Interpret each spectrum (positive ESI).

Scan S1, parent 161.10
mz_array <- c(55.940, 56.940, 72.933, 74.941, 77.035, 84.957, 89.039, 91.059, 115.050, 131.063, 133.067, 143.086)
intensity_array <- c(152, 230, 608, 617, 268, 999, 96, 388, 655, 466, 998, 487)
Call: Reads as inorganic or metal-containing ion. A better scan would help confirm this. Confidence 0.78. tR 7.1 min.

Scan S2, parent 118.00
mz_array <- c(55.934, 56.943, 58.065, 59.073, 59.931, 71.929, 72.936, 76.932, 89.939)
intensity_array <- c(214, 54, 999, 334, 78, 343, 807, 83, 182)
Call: Reads as inorganic or metal-containing ion. Confidence 0.80. tR 7.1 min.

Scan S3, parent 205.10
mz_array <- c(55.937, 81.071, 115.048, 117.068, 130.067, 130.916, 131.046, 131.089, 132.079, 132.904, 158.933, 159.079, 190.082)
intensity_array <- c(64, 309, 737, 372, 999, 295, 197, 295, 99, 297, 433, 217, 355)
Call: Reads as inorganic or metal-containing ion. A better scan would help confirm this. Confidence 0.78. The spectrum may be mixed. tR 7.1 min.

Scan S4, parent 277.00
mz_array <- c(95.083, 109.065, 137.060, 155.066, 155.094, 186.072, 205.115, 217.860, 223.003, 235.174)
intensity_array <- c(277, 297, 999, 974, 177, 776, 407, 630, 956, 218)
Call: Reads as inorganic or metal-containing ion. A better scan would help confirm this. Confidence 0.78. tR 7.1 min.

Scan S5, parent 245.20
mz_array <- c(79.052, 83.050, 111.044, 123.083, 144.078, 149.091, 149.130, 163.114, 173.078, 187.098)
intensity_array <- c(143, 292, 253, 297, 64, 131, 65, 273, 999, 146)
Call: Reads as inorganic or metal-containing ion. A better scan would help confirm this. Confidence 0.78. tR 7.1 min.

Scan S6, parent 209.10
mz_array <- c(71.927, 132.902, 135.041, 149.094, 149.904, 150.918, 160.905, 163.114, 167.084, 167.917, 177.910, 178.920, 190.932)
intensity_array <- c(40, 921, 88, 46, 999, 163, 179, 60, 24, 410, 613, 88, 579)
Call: Reads as inorganic or metal-containing ion. Confidence 0.80. tR 7.1 min.

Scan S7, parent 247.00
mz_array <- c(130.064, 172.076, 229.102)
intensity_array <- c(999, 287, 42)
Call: Reads as inorganic or metal-containing ion. A better scan would help confirm this. Confidence 0.78. tR 7.1 min.

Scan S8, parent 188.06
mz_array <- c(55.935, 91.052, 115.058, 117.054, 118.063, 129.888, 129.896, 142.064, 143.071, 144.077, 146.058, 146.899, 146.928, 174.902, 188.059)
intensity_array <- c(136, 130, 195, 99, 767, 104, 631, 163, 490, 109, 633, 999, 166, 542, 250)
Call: Reads as inorganic or metal-containing ion. A better scan would help confirm this. Confidence 0.78. tR 7.1 min.

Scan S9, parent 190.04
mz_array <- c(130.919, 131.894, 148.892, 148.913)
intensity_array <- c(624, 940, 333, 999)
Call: Reads as inorganic or metal-containing ion. A better scan would help confirm this. Confidence 0.78. tR 7.1 min.

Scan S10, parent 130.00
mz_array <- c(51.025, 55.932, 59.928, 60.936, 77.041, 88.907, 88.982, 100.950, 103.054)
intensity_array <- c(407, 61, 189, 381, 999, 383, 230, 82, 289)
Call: Reads as inorganic or metal-containing ion. A better scan would help confirm this. Confidence 0.78. tR 7.1 min.

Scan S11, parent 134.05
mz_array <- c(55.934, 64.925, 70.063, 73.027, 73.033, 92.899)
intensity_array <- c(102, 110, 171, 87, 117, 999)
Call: Reads as inorganic or metal-containing ion. A better scan would help confirm this. Confidence 0.78. tR 7.1 min.

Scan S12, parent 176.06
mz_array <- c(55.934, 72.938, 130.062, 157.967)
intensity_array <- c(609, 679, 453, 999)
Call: Reads as inorganic or metal-containing ion. A better scan would help confirm this. Confidence 0.78. tR 7.1 min.

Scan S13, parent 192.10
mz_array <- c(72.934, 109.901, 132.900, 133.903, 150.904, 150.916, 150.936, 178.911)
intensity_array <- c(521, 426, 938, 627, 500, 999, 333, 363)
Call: Reads as inorganic or metal-containing ion. Confidence 0.80. tR 7.1 min.

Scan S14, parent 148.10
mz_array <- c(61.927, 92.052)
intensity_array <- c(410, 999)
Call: Reads as inorganic or metal-containing ion. A better scan would help confirm this. Confidence 0.77. tR 7.1 min.

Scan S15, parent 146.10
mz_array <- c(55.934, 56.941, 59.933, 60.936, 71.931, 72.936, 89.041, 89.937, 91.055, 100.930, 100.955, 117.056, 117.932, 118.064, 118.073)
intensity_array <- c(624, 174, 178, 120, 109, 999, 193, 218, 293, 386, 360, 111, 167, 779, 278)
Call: Reads as inorganic or metal-containing ion. A better scan would help confirm this. Confidence 0.78. tR 7.1 min.

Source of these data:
Organism: Mus musculus
Mass spectrometer: ABI Sciex 5600 TripleTOF
Material: serum
Genotype: wild type
Treatment: none (chow diet)
Sample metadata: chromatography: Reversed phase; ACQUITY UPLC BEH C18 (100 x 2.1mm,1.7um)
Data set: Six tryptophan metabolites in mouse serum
